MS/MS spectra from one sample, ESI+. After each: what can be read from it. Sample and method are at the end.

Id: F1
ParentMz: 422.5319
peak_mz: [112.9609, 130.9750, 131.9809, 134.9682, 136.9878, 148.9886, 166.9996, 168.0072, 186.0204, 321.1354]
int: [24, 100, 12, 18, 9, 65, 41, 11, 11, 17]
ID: Likely inorganic or metal-containing ion. RT 319 s.

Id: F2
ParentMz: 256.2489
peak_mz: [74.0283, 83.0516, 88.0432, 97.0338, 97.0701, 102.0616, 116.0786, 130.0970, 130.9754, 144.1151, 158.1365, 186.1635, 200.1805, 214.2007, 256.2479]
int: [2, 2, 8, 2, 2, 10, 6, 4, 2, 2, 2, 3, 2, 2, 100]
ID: Precursor loses C3H6 to 214.2007. No confident formula. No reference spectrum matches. RT 353 s.

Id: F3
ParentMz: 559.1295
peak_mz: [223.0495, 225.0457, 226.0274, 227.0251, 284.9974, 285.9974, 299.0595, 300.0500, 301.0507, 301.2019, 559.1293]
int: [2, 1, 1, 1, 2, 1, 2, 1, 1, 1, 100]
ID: Ion formula probably C26H25ClN6NaO3S+. This scan alone may not settle the call. RT 373 s.
Peaks: 559.1293 = C26H25ClN6NaO3S+ precursor; 285.9974 = C9H4ClN6NaO2+•
Possible structures for C26H25ClN6O3S [M+Na]+ (probability): N#CCCN(C1CCCC1)S(=O)(=O)c1ccc(Nc2ncc3c(n2)-c2ccc(Cl)cc2NC(=O)C3)cc1 (0.08); [C-]#[N+]CCN(C1CCCC1)S(=O)(=O)c1ccc(Nc2ncc3c(n2)-c2ccc(Cl)cc2NC(=O)C3)cc1 (0.03); none of these (0.89)

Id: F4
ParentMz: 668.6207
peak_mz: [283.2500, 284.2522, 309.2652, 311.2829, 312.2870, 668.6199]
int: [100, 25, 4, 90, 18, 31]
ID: Ion formula probably C41H82NO5+. This scan alone may not settle the call. RT 393 s.

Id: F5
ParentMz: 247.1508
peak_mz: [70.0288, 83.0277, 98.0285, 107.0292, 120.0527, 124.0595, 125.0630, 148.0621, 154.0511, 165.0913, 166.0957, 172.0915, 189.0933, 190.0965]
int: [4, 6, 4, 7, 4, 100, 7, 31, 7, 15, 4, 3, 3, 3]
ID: No confident formula. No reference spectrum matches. RT 397 s.

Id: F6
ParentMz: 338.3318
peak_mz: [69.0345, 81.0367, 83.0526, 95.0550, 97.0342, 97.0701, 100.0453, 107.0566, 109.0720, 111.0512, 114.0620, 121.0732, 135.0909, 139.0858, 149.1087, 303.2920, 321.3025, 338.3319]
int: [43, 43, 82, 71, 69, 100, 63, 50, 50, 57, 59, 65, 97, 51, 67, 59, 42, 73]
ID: No confident formula. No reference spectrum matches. RT 407 s.

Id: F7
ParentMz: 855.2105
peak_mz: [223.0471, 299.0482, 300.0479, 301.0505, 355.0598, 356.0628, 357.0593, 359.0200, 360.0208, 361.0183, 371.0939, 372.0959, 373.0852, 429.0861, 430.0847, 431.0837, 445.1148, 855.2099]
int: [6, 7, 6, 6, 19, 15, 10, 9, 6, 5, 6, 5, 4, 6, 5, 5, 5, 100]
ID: Ion formula probably C42H40NaO18+. This scan alone may not settle the call. RT 458 s.
Peaks: 855.2099 = C42H40NaO18+ precursor; 372.0959 = C21H17NaO5+•; 371.0939 = C14H20NaO10+; 361.0183 = C16H9O10+; 300.0479 = C12H12O9+•

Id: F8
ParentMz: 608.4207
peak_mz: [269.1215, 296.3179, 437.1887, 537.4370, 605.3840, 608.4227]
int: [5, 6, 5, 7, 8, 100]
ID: Ion formula probably C31H64NO6P2+. This scan alone may not settle the call. RT 474 s.

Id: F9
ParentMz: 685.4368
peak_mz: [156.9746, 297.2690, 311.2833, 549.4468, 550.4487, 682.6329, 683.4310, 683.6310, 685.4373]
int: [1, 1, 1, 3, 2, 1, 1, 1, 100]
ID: Tentatively Tris(2,4-di-tert-butylphenyl)phosphate, CC(C)(C)c1ccc(OP(=O)(Oc2ccc(C(C)(C)C)cc2C(C)(C)C)Oc2ccc(C(C)(C)C)cc2C(C)(C)C)c(C(C)(C)C)c1 (C42H63O4P, [M+Na]+). Class: Organic phosphoric acids and derivatives. Another ion of the same compound would help confirm this. RT 496 s.
Peaks: 549.4468 = C41H57+ loss of CH6NaO4P

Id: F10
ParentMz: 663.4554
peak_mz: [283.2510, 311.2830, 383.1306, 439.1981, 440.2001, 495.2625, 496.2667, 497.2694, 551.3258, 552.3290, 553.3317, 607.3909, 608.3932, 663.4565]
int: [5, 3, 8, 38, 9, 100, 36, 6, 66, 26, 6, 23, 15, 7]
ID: The ion is C42H64O4P+. This scan alone may not settle the call. RT 503 s.

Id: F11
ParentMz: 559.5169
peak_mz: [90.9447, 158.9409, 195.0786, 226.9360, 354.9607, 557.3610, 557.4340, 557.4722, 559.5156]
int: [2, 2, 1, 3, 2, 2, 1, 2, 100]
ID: Likely inorganic or metal-containing ion. This scan alone may not settle the call. RT 517 s.

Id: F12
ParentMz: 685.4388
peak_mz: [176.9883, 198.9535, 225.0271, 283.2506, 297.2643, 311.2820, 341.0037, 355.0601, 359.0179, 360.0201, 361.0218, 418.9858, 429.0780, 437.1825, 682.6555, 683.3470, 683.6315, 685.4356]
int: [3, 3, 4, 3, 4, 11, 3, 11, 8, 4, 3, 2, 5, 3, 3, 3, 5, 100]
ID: Ion formula probably C42H63NaO4P+. Another ion of the same compound would help confirm this. RT 533 s.

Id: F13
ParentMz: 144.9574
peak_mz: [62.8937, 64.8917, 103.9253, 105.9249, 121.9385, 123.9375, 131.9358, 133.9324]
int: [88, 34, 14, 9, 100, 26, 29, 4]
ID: Likely inorganic or metal-containing ion. RT 554 s.

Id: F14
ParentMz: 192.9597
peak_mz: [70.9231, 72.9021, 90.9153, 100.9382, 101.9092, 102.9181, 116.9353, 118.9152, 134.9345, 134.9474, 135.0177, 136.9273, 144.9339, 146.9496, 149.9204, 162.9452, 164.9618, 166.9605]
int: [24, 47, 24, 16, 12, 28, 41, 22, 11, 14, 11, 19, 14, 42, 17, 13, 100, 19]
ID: Likely inorganic or metal-containing ion. RT 567 s.

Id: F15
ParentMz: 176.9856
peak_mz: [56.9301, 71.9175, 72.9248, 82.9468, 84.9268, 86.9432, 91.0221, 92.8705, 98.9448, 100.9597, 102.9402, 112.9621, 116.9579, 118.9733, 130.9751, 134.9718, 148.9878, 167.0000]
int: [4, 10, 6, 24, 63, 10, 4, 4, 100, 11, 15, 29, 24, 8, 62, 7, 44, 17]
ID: Likely inorganic or metal-containing ion. RT 572 s.

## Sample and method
Study organism: Skin microbe isolates
Acquired on: impact HD
This injection: medium: TSB; material: culture extract of skin isolate; extract: SPE HLB, 100% MeOH elution; setting: human skin isolate
Project: Human Skin Microbiome Isolates
Tags: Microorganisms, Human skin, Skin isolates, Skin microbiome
